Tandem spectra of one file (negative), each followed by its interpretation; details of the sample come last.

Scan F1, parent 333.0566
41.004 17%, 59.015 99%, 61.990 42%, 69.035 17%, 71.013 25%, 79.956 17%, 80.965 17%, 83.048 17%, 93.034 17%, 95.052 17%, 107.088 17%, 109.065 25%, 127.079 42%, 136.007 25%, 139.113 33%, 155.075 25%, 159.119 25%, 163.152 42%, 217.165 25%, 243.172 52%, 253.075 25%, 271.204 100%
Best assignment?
Small ions: 107.088 C8H11-, 71.013 C3H3O2-, 59.015 C2H3O2-, 41.004 C2HO-. No confident formula. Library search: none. The spectrum may be mixed. It comes off at 1.6 min.

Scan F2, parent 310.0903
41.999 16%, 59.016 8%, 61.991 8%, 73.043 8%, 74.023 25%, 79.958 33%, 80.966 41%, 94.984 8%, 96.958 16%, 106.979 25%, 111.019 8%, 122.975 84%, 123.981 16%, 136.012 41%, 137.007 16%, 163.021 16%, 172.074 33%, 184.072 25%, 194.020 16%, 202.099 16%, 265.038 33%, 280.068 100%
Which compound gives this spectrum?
Precursor loses C2H7N to 265.038. Small ions: 111.019 C4H3N2O2-. No confident formula. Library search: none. It comes off at 1.5 min.

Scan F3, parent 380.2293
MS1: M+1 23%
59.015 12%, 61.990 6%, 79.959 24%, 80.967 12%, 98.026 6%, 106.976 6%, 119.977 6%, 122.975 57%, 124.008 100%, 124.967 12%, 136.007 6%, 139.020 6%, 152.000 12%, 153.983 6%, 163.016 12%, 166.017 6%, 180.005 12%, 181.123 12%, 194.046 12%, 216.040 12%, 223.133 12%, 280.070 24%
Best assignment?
Small ions: 98.026 C4H4NO2-, 59.015 C2H3O2-. No confident formula. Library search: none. It comes off at 1.5 min.

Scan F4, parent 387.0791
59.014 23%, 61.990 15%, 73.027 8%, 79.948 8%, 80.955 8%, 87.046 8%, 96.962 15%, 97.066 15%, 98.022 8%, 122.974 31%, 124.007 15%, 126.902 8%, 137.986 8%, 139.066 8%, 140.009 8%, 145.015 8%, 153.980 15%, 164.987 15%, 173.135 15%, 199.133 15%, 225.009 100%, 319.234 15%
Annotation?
Small ions: 173.135 C13H17-, 87.046 C4H7O2-, 59.014 C2H3O2-. No confident formula. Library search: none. It comes off at 1.6 min.

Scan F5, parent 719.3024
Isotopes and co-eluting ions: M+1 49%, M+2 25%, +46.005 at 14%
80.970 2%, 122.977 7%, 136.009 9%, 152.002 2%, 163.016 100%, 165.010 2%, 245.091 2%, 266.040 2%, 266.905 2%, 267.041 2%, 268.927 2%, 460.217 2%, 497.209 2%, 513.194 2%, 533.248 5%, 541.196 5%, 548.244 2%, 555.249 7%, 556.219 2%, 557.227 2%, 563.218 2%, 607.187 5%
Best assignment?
No confident formula. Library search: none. It comes off at 1.6 min.

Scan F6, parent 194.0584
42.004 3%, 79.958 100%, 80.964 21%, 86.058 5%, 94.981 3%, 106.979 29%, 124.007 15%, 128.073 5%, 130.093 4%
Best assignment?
Ion formula probably C8H8N3O3-. The call may need more than this one scan. Much of the strong signal is not assigned to this ion. It comes off at 1.6 min.

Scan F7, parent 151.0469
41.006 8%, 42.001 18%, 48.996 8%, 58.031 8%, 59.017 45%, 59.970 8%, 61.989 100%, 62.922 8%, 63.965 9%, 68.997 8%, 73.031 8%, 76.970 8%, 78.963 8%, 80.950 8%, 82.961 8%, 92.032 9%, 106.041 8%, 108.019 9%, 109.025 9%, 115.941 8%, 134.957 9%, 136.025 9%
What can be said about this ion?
Small ions: 73.031 C3H5O2-. No confident formula. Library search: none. It comes off at 1.6 min.

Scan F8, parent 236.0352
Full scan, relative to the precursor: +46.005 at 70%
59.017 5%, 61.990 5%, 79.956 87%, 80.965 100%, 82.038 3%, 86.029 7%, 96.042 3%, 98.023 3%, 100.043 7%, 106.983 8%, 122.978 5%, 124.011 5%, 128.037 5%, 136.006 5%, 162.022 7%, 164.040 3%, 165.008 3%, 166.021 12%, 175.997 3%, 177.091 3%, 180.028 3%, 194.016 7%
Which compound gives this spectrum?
Reads as inorganic or metal-containing ion. It comes off at 1.6 min.

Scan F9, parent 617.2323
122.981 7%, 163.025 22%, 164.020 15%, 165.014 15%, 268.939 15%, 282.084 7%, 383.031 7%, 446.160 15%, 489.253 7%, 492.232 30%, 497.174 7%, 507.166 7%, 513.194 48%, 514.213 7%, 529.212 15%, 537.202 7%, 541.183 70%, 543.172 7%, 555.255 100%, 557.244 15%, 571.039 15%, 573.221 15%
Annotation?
Candidate ion formulas, none certain: C27H41N2O12S-, score 0.08. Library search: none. It comes off at 1.6 min.

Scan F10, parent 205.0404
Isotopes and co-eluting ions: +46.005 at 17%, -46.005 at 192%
42.002 9%, 46.998 14%, 55.020 4%, 59.018 9%, 61.989 5%, 64.956 5%, 69.040 5%, 79.958 100%, 80.966 40% (HO3S- (C5H8N4 lost)), 91.057 5%, 94.982 23% (CH3O3S- (C4H6N4 lost)), 97.042 14% (C4H5N2O- (CH4N2O2S lost)), 99.016 5%, 106.982 14% (C2H3O3S- (C3H6N4 lost)), 115.052 5% (C4H7N2O2- (CH2N2OS lost)), 119.981 9%, 122.977 23%, 124.012 27%, 133.033 9%, 161.032 5%, 190.018 9%, 205.040 5% (C5H9N4O3S- (precursor))
Best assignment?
Ion formula probably C5H9N4O3S-. This scan alone may not settle the call. It comes off at 1.5 min.

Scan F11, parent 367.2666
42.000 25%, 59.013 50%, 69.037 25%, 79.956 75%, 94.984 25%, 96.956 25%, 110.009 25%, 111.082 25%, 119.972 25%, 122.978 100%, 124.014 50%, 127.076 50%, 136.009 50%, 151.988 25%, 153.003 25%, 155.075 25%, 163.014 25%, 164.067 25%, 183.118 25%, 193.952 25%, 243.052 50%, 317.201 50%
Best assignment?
Small ions: 69.037 C4H5O-, 59.013 C2H3O2-. No confident formula. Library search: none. It comes off at 1.6 min.

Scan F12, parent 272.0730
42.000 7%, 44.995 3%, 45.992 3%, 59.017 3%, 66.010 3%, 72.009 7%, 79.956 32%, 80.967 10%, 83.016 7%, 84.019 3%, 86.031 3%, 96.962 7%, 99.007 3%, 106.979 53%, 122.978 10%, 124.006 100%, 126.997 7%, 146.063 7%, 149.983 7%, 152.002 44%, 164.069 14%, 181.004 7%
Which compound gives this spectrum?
Small ions: 83.016 C4H3O2-, 72.009 C2H2NO2-. No confident formula. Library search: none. It comes off at 1.5 min.

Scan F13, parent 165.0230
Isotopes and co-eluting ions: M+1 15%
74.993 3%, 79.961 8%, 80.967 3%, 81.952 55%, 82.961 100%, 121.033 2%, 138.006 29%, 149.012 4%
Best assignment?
Reads as inorganic or metal-containing ion. It comes off at 1.5 min.

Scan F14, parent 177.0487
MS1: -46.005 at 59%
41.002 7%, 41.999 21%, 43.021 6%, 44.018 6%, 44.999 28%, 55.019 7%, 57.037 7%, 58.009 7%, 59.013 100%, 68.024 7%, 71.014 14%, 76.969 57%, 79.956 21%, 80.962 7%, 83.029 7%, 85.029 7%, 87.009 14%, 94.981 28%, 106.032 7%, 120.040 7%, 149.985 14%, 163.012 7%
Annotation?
Small ions: 68.024 C2H2N3-, 41.002 C2HO-. No confident formula. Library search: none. It comes off at 1.6 min.

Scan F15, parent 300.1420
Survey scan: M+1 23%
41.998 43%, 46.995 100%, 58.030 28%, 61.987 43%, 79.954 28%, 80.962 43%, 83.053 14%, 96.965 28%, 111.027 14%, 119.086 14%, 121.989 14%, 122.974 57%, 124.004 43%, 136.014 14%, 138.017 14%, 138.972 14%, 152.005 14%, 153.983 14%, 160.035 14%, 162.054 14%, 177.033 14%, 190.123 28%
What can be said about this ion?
Small ions: 58.030 C2H4NO-. No confident formula. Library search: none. It comes off at 1.5 min.

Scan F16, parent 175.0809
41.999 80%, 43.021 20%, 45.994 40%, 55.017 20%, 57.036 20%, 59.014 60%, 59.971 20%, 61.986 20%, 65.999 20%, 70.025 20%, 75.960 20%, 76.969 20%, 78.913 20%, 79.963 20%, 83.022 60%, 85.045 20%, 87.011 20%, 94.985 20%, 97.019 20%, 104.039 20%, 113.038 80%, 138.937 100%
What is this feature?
Small ions: 59.014 C2H3O2-, 57.036 C3H5O-. No confident formula. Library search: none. It comes off at 1.6 min.

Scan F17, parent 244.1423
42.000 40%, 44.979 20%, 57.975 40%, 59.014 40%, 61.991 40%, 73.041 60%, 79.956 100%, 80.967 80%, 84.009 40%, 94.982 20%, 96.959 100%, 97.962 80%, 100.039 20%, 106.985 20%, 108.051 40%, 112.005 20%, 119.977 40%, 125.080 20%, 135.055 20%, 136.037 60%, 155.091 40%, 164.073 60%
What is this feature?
Small ions: 73.041 C2H5N2O-. No confident formula. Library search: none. It comes off at 1.6 min.

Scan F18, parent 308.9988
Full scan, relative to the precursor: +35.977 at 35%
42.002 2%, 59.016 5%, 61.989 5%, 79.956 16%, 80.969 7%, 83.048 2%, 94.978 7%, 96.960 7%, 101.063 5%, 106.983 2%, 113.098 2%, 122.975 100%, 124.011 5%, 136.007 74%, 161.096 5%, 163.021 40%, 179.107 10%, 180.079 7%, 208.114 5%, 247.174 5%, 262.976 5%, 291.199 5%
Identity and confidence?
Candidate ion formulas, none certain: C12H9N2O4S2-, score 0.40. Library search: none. It comes off at 1.5 min.

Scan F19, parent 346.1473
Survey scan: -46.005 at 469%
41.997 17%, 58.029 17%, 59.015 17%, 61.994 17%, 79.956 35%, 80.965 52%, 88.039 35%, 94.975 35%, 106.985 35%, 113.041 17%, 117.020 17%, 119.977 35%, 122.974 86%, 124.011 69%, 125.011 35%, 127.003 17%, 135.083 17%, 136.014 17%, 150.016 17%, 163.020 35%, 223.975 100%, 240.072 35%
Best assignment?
Small ions: 113.041 C9H5-, 59.015 C2H3O2-, 58.029 C2H4NO-. No confident formula. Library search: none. It comes off at 1.5 min.

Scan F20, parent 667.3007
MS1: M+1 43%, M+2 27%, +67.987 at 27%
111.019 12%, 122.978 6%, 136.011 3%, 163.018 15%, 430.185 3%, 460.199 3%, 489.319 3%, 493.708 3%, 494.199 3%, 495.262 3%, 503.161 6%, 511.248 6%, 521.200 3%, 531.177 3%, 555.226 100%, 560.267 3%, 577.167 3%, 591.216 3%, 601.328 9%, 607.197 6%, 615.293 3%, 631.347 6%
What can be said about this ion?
Small ions: 111.019 C4H3N2O2-. Candidate ion formulas, none certain: C37H43ClF3N4O2-, score 0.23. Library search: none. It comes off at 1.5 min.

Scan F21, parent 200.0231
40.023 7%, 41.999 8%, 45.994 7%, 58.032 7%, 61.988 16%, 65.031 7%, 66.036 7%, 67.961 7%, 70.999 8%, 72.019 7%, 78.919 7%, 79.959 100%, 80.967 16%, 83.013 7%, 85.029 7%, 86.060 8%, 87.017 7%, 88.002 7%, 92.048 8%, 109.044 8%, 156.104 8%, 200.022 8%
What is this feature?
Candidate ion formulas, none certain: C4H10NO6S-, score 0.51. Assuming C4H10NO6S-: fragment formulas: 85.029 C4H5O2-, 83.013 C4H3O2-, 80.967 HO3S-, 66.036 C4H4N-, 41.999 CNO-. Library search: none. It comes off at 1.6 min.

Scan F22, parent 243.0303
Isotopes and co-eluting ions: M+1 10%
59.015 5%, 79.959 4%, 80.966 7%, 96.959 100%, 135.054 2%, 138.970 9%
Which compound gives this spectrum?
Reads as inorganic or metal-containing ion. It comes off at 1.6 min.

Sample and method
Species: Haliotis discus hannai
MS platform: ABI Sciex 5600 TripleTOF
Sample metadata: treatment: 31 °C acute heat for 3 hours; acclimation: 30 °C for 62 days; method: negative ion mode, HILIC; material: hepatopancreas; heat exposure: group H exposure to 31°C for 3hours; chromatography: HILIC; Acquity UPLC BEH Amide (100 x 2.1mm, 1.7µm)
Dataset: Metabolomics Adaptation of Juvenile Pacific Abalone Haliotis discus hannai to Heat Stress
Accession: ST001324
